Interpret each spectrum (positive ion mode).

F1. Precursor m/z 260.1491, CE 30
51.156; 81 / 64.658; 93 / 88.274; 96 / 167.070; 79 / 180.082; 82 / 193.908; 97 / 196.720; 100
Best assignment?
Tentative composition C12H22NO5+. Much of the strong signal is not assigned to this ion. tR 9.5 min.

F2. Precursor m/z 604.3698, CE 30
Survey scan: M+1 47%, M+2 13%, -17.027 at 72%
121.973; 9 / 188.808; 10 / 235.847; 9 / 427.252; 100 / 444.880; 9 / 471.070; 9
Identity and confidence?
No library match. Ranked ion formulas (unconfirmed): C30H54NO11+, score 0.11. tR 10.2 min.

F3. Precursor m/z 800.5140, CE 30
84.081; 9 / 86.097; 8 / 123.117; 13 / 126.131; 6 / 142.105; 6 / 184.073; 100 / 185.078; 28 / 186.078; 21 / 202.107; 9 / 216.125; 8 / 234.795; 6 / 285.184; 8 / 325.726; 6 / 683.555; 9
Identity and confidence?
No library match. No formula scored well. Small ions: 123.117 C9H15+, 86.097 C5H12N+, 84.081 C5H10N+. tR 11.1 min.

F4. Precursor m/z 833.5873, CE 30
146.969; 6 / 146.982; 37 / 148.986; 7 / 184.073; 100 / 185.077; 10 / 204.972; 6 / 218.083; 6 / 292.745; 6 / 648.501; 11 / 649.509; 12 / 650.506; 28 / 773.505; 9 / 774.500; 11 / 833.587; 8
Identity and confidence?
Probably PC 40:7, C48H82NO8P, as [M+H]+. The selected precursor is its M+1 isotope peak. tR 10.4 min.

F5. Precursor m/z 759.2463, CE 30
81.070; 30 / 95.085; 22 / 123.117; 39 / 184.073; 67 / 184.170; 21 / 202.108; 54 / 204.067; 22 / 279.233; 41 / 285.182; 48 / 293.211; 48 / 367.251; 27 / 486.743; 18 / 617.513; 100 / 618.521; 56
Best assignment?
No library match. No formula scored well. Small ions: 123.117 C9H15+, 95.085 C7H11+, 81.070 C6H9+. tR 7.1 min.

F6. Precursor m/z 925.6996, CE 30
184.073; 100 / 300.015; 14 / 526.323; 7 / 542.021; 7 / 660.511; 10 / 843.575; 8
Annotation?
A weak lead: PC 44:5;O, C52H94NO9P, [M+NH4]+. The spectrum may be mixed. tR 11.0 min.
Assigned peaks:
m/z 660.511 C40H71NO4P+
m/z 184.073 C5H15NO4P+

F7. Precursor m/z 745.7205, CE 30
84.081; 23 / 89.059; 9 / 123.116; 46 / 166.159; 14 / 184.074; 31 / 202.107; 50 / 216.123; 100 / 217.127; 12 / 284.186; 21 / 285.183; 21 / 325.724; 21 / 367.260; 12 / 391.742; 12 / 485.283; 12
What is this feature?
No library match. No formula scored well. Small ions: 166.159 C11H20N+, 123.116 C9H15+, 89.059 C4H9O2+, 84.081 C5H10N+. Possible markers: 84.081 (lysine or pipecolate immonium). The spectrum may be mixed. tR 8.1 min.

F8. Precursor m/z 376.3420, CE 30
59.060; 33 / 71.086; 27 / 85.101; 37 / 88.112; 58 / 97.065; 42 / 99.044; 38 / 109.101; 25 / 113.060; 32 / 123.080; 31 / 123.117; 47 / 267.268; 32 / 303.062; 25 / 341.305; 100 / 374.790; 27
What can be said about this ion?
Tentative composition C21H46NO4+. The spectrum may be mixed. tR 5.4 min.
Assigned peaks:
m/z 341.305 C21H41O3+ loss of H2O + NH3
m/z 267.268 C18H35O+
m/z 123.117 C9H15+
m/z 123.080 C8H11O+
m/z 113.060 C6H9O2+
m/z 109.101 C8H13+
m/z 99.044 C5H7O2+
m/z 97.065 C6H9O+
m/z 85.101 C6H13+
m/z 71.086 C5H11+

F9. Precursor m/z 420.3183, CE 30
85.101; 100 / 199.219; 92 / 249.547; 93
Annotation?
Tentative composition C26H43O4+. The selected precursor is its M+1 isotope peak. tR 6.6 min.

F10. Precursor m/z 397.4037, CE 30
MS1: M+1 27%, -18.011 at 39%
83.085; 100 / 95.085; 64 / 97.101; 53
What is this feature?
Ion formula C26H53O2+; adduct and structure open. tR 7.3 min.
Assigned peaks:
m/z 97.101 C7H13+
m/z 95.085 C7H11+
m/z 83.085 C6H11+
Candidates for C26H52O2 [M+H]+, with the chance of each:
hexacosanoate, CCCCCCCCCCCCCCCCCCCCCCCCCC(=O)O 0.25
hexacos-9-ene-1,26-diol, OCCCCCCCCC=CCCCCCCCCCCCCCCCCO 0.03
26-hydroxy-2-hexacosanone, CC(=O)CCCCCCCCCCCCCCCCCCCCCCCCO 0.03
not listed 0.69

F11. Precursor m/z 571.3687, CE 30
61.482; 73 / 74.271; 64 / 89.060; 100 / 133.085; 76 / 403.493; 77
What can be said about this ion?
Tentative composition C27H55O12+. Much of the strong signal is not assigned to this ion. tR 8.9 min.

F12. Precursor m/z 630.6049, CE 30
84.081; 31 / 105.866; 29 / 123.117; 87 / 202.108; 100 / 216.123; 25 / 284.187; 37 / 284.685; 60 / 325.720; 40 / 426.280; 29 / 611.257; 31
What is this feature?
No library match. No formula scored well. Small ions: 123.117 C9H15+, 84.081 C5H10N+. Possible markers: 84.081 (lysine or pipecolate immonium). The spectrum may be mixed. tR 8.1 min.

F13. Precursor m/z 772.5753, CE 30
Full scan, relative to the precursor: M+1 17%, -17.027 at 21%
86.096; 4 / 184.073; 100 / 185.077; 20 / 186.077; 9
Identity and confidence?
Tentative composition C43H81NO8P+. tR 10.1 min.

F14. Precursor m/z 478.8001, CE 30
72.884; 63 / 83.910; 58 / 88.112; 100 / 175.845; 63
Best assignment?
Likely inorganic or metal-containing ion. tR 6.6 min.

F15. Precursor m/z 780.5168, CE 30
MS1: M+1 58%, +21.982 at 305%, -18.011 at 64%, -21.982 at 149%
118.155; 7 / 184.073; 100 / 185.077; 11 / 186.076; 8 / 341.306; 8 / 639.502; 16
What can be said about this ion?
Tentative composition C41H76NNaO9P+. Another ion of the same compound would help confirm this. tR 7.0 min.

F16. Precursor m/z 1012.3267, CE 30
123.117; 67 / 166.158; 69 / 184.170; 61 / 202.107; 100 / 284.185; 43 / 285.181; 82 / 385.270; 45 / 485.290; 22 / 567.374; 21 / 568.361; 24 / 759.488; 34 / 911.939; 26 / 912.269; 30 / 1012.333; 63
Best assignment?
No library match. No formula scored well. Small ions: 166.158 C11H20N+, 123.117 C9H15+. The spectrum may be mixed. tR 6.7 min.

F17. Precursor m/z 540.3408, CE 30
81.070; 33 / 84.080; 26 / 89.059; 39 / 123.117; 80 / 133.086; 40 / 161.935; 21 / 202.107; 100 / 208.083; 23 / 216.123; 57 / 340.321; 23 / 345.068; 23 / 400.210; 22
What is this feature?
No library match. No formula scored well. Small ions: 133.086 C6H13O3+, 123.117 C9H15+, 89.059 C4H9O2+, 84.080 C5H10N+, 81.070 C6H9+. Possible markers: 133.086 (polyethylene glycol unit), 89.059 (polyethylene glycol unit), 84.080 (lysine or pipecolate immonium). The spectrum may be mixed. tR 7.2 min.

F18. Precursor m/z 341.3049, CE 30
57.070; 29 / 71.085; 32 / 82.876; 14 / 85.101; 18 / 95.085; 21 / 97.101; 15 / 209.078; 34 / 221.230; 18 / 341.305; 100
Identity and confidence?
Tentative composition C21H41O3+. The spectrum may be mixed. tR 5.4 min.
Assigned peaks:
m/z 341.305 C21H41O3+ precursor
m/z 97.101 C7H13+
m/z 95.085 C7H11+
m/z 85.101 C6H13+
m/z 71.085 C5H11+
m/z 57.070 C4H9+

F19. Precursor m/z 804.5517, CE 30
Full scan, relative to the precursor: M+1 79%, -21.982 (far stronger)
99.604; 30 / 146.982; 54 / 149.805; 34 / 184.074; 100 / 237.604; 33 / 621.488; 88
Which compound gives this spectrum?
Ion formula C46H79NO8P+; adduct and structure open. Likely class: Glycerophospholipids. A better scan would help confirm this. tR 11.0 min.
Assigned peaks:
m/z 621.488 C41H65O4+
m/z 184.074 C5H15NO4P+

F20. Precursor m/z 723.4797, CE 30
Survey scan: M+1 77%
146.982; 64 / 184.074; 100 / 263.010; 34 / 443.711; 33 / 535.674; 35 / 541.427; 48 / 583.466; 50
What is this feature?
Ion formula C40H69NO8P+; adduct and structure open. The selected precursor is its M+1 isotope peak. tR 7.5 min.

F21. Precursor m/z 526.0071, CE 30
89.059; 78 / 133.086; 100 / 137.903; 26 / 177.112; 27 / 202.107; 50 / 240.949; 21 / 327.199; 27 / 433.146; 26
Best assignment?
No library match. No formula scored well. Small ions: 133.086 C6H13O3+, 89.059 C4H9O2+. Possible markers: 133.086 (polyethylene glycol unit), 89.059 (polyethylene glycol unit). The spectrum may be mixed. tR 8.1 min.

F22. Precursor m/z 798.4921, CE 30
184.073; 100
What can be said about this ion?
Tentative composition C42H73NO11P+. Likely class: Glycerophospholipids. The spectrum may be mixed. tR 4.6 min.
Assigned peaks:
m/z 184.073 C5H15NO4P+

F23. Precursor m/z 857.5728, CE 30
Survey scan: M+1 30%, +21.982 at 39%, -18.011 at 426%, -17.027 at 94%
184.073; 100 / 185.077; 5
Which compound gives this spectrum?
Tentative composition C46H83NO11P+. The selected precursor is its M+1 isotope peak. tR 4.8 min.

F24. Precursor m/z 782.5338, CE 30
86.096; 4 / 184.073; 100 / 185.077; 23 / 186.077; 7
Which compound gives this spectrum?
Tentative composition C43H77NO9P+. The spectrum may be mixed. tR 8.3 min.
Assigned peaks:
m/z 184.073 C5H15NO4P+
m/z 86.096 C5H12N+

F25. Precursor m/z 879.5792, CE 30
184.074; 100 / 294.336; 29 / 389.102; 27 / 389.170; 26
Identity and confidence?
Tentative composition C45H85NO13P+. The selected precursor is its M+1 isotope peak. The spectrum may be mixed. tR 8.9 min.

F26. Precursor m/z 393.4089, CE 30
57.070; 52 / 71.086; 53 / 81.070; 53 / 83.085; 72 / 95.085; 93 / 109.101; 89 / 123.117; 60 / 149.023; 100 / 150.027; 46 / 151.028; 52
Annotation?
Tentative composition C27H53O+. A better scan would help confirm this. The spectrum may be mixed. tR 8.2 min.
Assigned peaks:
m/z 123.117 C9H15+
m/z 109.101 C8H13+
m/z 95.085 C7H11+
m/z 83.085 C6H11+
m/z 81.070 C6H9+
m/z 71.086 C5H11+
m/z 57.070 C4H9+

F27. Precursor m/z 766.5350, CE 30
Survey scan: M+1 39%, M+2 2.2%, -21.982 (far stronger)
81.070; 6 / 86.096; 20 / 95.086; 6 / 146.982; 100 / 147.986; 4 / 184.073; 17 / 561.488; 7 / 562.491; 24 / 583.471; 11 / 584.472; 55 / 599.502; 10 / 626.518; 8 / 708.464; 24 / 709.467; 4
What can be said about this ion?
Likely formula C41H78NO8P ([M+Na]+, ion C41H78NNaO8P+). Likely class: Glycerophospholipids. A better scan would help confirm this. tR 10.1 min.
Assigned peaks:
m/z 599.502 C39H67O4+
m/z 583.471 C38H63O4+
m/z 561.488 C36H65O4+
m/z 146.982 C2H5NaO4P+
m/z 95.086 C7H11+
m/z 86.096 C5H12N+
m/z 81.070 C6H9+

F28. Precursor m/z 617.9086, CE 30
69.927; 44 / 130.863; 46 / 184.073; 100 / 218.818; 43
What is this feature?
Likely inorganic or metal-containing ion. tR 6.7 min.

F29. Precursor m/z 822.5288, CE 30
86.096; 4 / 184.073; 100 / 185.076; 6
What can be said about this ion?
Tentative composition C45H77NO10P+. The spectrum may be mixed. tR 5.4 min.
Assigned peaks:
m/z 184.073 C5H15NO4P+
m/z 86.096 C5H12N+

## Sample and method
Source: Caenorhabditis elegans
Instrument: Thermo Orbitrap ID-X Tribrid
Run details: medium: NGM plates with OP50, 51 mM NaCl; method: positive mode lipidomics, C18; genotype: osm-8(dr170) ptr-23(dr180) double mutant; material: whole worms (day 1 adults); time: day 1 adult; chromatography: Reversed phase; Thermo Accucore Vanquish C18+ UHPLC (100 x 2.1mm, 1.5um)
Title: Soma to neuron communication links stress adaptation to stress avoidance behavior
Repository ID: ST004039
